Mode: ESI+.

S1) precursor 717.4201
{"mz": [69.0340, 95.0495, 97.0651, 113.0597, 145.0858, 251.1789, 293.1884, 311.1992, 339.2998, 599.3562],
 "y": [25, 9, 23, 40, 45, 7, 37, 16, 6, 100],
 "label": ["C4H5O+", "C6H7O+", "C6H9O+", "C6H9O2+", "C7H13O3+", "C19H23+", "", "", "", "C35H51O8+"]}
Result: Best ion formula, uncertain: C40H61O11+. Likely class: Steroids and steroid derivatives. Confidence 0.74. Retention 7.1 min.

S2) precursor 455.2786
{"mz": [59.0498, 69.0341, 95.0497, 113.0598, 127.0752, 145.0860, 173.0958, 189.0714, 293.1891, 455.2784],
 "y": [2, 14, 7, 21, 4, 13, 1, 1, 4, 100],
 "label": ["C3H7O+", "C4H5O+", "C6H7O+", "C6H9O2+", "C7H11O2+", "C7H13O3+", "C12H13O+", "", "C21H25O+", "C28H39O5+ (precursor)"]}
Result: Best ion formula, uncertain: C28H39O5+. Confidence 0.85. Retention 7.1 min.

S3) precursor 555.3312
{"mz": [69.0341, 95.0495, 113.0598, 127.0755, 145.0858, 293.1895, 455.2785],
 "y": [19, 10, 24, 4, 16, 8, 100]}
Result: Tentative formulas, best first: C33H47O7+, score 0.85. Under C33H47O7+: assigned ions: 455.2785 C28H39O5+, 293.1895 C21H25O+, 145.0858 C7H13O3+, 127.0755 C7H11O2+, 113.0598 C6H9O2+, 95.0495 C6H7O+, 69.0341 C4H5O+. Retention 7.1 min.

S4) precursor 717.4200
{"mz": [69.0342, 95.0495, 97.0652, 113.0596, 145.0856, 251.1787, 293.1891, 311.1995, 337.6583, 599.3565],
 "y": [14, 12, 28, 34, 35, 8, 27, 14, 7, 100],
 "label": ["C4H5O+", "C6H7O+", "C6H9O+", "C6H9O2+", "C7H13O3+", "C19H23+", "C21H25O+", "C21H27O2+", "", "C35H51O8+"]}
Result: Best ion formula, uncertain: C40H61O11+. Likely class: Steroids and steroid derivatives. Confidence 0.74. Retention 7.1 min.

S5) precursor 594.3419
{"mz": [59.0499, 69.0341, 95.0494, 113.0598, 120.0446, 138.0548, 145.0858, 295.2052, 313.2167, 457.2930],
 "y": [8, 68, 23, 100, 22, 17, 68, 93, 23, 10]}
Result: Tentative formulas, best first: C35H48NO7+, score 0.62; C28H53NO10P+, score 0.22. Under C35H48NO7+: assigned ions: 457.2930 C28H41O5+, 313.2167 C21H29O2+, 295.2052 C21H27O+, 145.0858 C7H13O3+, 138.0548 C7H8NO2+, 120.0446 C7H6NO+, 113.0598 C6H9O2+, 95.0494 C6H7O+, 69.0341 C4H5O+, 59.0499 C3H7O+. Retention 7.1 min.

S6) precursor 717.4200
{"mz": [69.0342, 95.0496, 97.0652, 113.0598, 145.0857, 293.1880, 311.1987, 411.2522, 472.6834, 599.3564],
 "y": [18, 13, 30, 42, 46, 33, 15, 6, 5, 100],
 "label": ["C4H5O+", "C6H7O+", "C6H9O+", "C6H9O2+", "C7H13O3+", "", "", "C26H35O4+", "", "C35H51O8+"]}
Result: Best ion formula, uncertain: C40H61O11+. Likely class: Steroids and steroid derivatives. Confidence 0.74. Retention 7.1 min.

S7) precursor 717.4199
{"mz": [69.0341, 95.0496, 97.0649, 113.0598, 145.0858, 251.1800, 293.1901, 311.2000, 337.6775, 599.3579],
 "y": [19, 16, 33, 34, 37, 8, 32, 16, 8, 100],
 "label": ["C4H5O+", "C6H7O+", "C6H9O+", "C6H9O2+", "C7H13O3+", "C19H23+", "C21H25O+", "C21H27O2+", "", "C35H51O8+"]}
Result: Best ion formula, uncertain: C40H61O11+. Likely class: Steroids and steroid derivatives. Confidence 0.74. Retention 7.1 min.

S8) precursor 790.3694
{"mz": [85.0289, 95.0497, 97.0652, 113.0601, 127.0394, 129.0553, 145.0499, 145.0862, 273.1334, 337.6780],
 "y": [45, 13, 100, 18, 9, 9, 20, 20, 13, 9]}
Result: Low-mass fragments fit 145.0862 C7H13O3+, 129.0553 C6H9O3+, 127.0394 C6H7O3+, 113.0601 C6H9O2+, 97.0652 C6H9O+, 95.0497 C6H7O+, 85.0289 C4H5O2+. Retention 7.1 min.

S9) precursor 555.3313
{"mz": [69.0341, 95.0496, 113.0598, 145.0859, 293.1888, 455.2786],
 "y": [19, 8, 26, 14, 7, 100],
 "label": ["C4H5O+", "C6H7O+", "C6H9O2+", "C7H13O3+", "C21H25O+", "C28H39O5+"]}
Result: Best ion formula, uncertain: C33H47O7+. Another ion of the same compound would help confirm this. Confidence 0.69. Retention 7.1 min.

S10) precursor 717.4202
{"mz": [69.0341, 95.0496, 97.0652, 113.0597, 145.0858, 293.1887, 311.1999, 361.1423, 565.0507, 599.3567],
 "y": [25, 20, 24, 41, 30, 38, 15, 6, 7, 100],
 "label": ["C4H5O+", "C6H7O+", "C6H9O+", "C6H9O2+", "C7H13O3+", "", "C21H27O2+", "C23H21O4+", "", "C35H51O8+"]}
Result: Best ion formula, uncertain: C40H61O11+. Likely class: Steroids and steroid derivatives. Confidence 0.74. Retention 7.2 min.

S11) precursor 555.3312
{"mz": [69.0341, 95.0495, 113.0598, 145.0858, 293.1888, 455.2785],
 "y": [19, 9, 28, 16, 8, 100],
 "label": ["C4H5O+", "C6H7O+", "C6H9O2+", "C7H13O3+", "C21H25O+", "C28H39O5+"]}
Result: Best ion formula, uncertain: C33H47O7+. Another ion of the same compound would help confirm this. Confidence 0.78. Retention 7.2 min.

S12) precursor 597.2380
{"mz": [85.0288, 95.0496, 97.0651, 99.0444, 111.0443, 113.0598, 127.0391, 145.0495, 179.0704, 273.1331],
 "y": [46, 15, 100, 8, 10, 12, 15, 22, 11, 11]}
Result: Losses from the precursor: C12H20O10 to 273.1331. Low-mass fragments fit 127.0391 C6H7O3+, 113.0598 C6H9O2+, 111.0443 C6H7O2+, 99.0444 C5H7O2+, 97.0651 C6H9O+, 95.0496 C6H7O+, 85.0288 C4H5O2+. Retention 7.2 min.

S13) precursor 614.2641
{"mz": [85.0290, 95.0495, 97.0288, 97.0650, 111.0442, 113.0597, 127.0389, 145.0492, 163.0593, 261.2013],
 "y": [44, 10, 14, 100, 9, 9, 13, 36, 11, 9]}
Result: Low-mass fragments fit 111.0442 C6H7O2+, 97.0650 C6H9O+, 97.0288 C5H5O2+, 95.0495 C6H7O+, 85.0290 C4H5O2+. Retention 7.2 min.

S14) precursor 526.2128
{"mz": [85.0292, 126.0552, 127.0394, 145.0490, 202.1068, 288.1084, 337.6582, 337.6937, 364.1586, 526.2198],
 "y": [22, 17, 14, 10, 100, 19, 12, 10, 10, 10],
 "label": ["C4H5O2+", "C6H8NO2+", "C6H7O3+", "C6H9O4+", "C9H16NO4+", "C12H18NO7+", "", "", "", "C21H36NO14+ (precursor)"]}
Result: Best ion formula, uncertain: C21H36NO14+. Confidence 0.54. Retention 7.2 min.

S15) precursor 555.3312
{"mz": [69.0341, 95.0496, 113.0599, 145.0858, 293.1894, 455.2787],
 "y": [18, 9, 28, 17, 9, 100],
 "label": ["C4H5O+", "C6H7O+", "C6H9O2+", "C7H13O3+", "C21H25O+", "C28H39O5+"]}
Result: Best ion formula, uncertain: C33H47O7+. Another ion of the same compound would help confirm this. Confidence 0.71. Retention 7.2 min.

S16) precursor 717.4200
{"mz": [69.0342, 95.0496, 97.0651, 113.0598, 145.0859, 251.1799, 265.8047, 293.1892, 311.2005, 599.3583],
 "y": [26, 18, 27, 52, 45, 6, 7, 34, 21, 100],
 "label": ["C4H5O+", "C6H7O+", "C6H9O+", "C6H9O2+", "C7H13O3+", "C19H23+", "", "C21H25O+", "C21H27O2+", "C35H51O8+"]}
Result: Best ion formula, uncertain: C40H61O11+. Likely class: Steroids and steroid derivatives. Confidence 0.74. Retention 7.2 min.

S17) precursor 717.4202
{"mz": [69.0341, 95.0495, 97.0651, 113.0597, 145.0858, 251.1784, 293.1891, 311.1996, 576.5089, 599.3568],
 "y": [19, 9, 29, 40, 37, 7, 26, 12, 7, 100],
 "label": ["C4H5O+", "C6H7O+", "C6H9O+", "C6H9O2+", "C7H13O3+", "C19H23+", "C21H25O+", "C21H27O2+", "", "C35H51O8+"]}
Result: Best ion formula, uncertain: C40H61O11+. Likely class: Steroids and steroid derivatives. Confidence 0.74. Retention 7.2 min.

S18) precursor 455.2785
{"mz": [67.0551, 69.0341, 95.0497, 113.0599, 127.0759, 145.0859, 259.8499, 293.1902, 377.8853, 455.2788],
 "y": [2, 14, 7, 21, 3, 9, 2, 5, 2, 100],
 "label": ["C5H7+", "C4H5O+", "C6H7O+", "C6H9O2+", "C7H11O2+", "C7H13O3+", "", "C21H25O+", "", "C28H39O5+ (precursor)"]}
Result: Best ion formula, uncertain: C28H39O5+. Confidence 0.85. Retention 7.2 min.

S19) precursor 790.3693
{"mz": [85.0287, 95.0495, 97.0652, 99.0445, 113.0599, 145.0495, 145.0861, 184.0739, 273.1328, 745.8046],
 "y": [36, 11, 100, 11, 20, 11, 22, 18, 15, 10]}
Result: Low-mass fragments fit 145.0861 C7H13O3+, 113.0599 C6H9O2+, 99.0445 C5H7O2+, 97.0652 C6H9O+, 95.0495 C6H7O+, 85.0287 C4H5O2+. Retention 7.2 min.

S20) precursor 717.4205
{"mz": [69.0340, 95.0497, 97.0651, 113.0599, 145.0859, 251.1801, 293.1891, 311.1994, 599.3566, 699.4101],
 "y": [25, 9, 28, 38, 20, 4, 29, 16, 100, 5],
 "label": ["C4H5O+", "C6H7O+", "C6H9O+", "C6H9O2+", "C7H13O3+", "C19H23+", "C21H25O+", "C21H27O2+", "C35H51O8+", "C40H59O10+ loss of H2O"]}
Result: Best ion formula, uncertain: C40H61O11+. Likely class: Steroids and steroid derivatives. Confidence 0.74. Retention 7.2 min.

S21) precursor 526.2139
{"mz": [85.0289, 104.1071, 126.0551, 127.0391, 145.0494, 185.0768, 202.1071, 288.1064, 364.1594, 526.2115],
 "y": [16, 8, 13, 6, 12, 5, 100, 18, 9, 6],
 "label": ["C4H5O2+", "C5H14NO+", "C6H8NO2+", "C6H7O3+", "C6H9O4+", "", "C9H16NO4+", "", "C15H26NO9+", "C21H36NO14+ (precursor)"]}
Result: Best ion formula, uncertain: C21H36NO14+. Confidence 0.54. Retention 7.2 min.

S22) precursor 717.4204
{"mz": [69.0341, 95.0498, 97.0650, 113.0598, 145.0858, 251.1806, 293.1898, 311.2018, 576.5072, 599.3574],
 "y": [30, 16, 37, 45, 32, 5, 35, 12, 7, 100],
 "label": ["C4H5O+", "C6H7O+", "C6H9O+", "C6H9O2+", "C7H13O3+", "C19H23+", "C21H25O+", "C21H27O2+", "", "C35H51O8+"]}
Result: Best ion formula, uncertain: C40H61O11+. Likely class: Steroids and steroid derivatives. Confidence 0.74. Retention 7.3 min.

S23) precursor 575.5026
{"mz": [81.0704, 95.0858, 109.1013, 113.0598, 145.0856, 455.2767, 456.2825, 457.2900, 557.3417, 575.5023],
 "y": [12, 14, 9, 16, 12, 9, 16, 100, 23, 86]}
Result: Best ion formula, uncertain: C37H67O4+. A better scan would help confirm this. Retention 7.3 min.

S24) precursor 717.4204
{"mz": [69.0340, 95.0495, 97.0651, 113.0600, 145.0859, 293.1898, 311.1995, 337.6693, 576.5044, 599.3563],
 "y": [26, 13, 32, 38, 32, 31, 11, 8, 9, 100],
 "label": ["C4H5O+", "C6H7O+", "C6H9O+", "C6H9O2+", "C7H13O3+", "C21H25O+", "C21H27O2+", "", "", "C35H51O8+"]}
Result: Best ion formula, uncertain: C40H61O11+. Likely class: Steroids and steroid derivatives. Confidence 0.74. Retention 7.3 min.

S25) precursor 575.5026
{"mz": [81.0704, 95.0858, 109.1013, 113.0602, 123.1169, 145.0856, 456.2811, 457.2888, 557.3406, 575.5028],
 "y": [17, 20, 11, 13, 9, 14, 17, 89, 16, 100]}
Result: Best ion formula, uncertain: C37H67O4+. A better scan would help confirm this. Retention 7.3 min.

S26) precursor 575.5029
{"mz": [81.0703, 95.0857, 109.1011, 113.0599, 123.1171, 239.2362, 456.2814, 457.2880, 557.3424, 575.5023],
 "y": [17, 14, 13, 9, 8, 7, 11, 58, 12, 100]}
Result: Best ion formula, uncertain: C37H67O4+. A better scan would help confirm this. Retention 7.3 min.

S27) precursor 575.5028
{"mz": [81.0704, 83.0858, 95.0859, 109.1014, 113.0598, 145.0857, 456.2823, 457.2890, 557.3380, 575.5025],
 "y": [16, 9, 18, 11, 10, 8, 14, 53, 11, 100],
 "label": ["C6H9+", "C6H11+", "C7H11+", "C8H13+", "C6H9O2+", "C7H13O3+", "", "", "", "C37H67O4+ (precursor)"]}
Result: Best ion formula, uncertain: C37H67O4+. A better scan would help confirm this. Confidence 0.78. Retention 7.4 min.

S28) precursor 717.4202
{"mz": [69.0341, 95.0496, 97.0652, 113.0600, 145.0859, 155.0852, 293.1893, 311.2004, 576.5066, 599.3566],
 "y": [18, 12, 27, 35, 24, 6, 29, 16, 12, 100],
 "label": ["C4H5O+", "C6H7O+", "C6H9O+", "C6H9O2+", "C7H13O3+", "C12H11+", "C21H25O+", "C21H27O2+", "", "C35H51O8+"]}
Result: Best ion formula, uncertain: C40H61O11+. Likely class: Steroids and steroid derivatives. Confidence 0.74. Retention 7.4 min.

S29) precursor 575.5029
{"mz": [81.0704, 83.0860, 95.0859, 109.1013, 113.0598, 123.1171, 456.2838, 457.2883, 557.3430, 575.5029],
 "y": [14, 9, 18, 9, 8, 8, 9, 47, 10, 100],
 "label": ["C6H9+", "C6H11+", "C7H11+", "C8H13+", "C6H9O2+", "C9H15+", "", "", "", "C37H67O4+ (precursor)"]}
Result: Ion formula C37H67O4+; adduct and structure open. A better scan would help confirm this. Confidence 0.97. Retention 7.4 min.

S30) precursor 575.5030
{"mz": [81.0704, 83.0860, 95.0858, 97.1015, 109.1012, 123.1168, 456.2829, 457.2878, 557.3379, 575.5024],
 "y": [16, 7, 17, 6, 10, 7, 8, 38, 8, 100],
 "label": ["C6H9+", "C6H11+", "C7H11+", "C7H13+", "C8H13+", "C9H15+", "", "", "", "C37H67O4+ (precursor)"]}
Result: Ion formula C37H67O4+; adduct and structure open. A better scan would help confirm this. Confidence 0.96. Retention 7.4 min.

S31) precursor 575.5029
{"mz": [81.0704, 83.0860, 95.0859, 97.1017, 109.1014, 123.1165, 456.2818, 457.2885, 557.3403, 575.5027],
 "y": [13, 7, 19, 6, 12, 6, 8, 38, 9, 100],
 "label": ["C6H9+", "C6H11+", "C7H11+", "C7H13+", "C8H13+", "C9H15+", "", "", "", "C37H67O4+ (precursor)"]}
Result: Ion formula C37H67O4+; adduct and structure open. A better scan would help confirm this. Confidence 0.96. Retention 7.5 min.

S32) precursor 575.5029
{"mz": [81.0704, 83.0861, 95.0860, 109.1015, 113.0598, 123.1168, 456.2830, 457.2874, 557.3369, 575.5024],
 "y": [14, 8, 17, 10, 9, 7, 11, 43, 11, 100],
 "label": ["C6H9+", "C6H11+", "C7H11+", "C8H13+", "C6H9O2+", "C9H15+", "", "", "", "C37H67O4+ (precursor)"]}
Result: Ion formula C37H67O4+; adduct and structure open. A better scan would help confirm this. Confidence 0.96. Retention 7.5 min.

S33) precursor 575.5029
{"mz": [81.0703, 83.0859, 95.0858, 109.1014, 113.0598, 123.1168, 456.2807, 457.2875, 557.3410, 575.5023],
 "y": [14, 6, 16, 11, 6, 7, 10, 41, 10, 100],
 "label": ["C6H9+", "C6H11+", "C7H11+", "C8H13+", "C6H9O2+", "C9H15+", "", "", "", "C37H67O4+ (precursor)"]}
Result: Ion formula C37H67O4+; adduct and structure open. A better scan would help confirm this. Confidence 0.95. Retention 7.5 min.

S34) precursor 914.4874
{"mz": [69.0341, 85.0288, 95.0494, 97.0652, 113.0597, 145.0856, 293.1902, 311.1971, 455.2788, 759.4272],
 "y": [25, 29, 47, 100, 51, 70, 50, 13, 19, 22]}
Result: Best ion formula, uncertain: C46H73O18+. What was isolated is the M+1 isotope of that ion. Confidence 0.68. Retention 7.5 min.

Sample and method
Organism or sample type: Stapelia
Mass spectrometer: Orbitrap Fusion
Setting: botanical garden, adult live plants
Material: flower
Dataset: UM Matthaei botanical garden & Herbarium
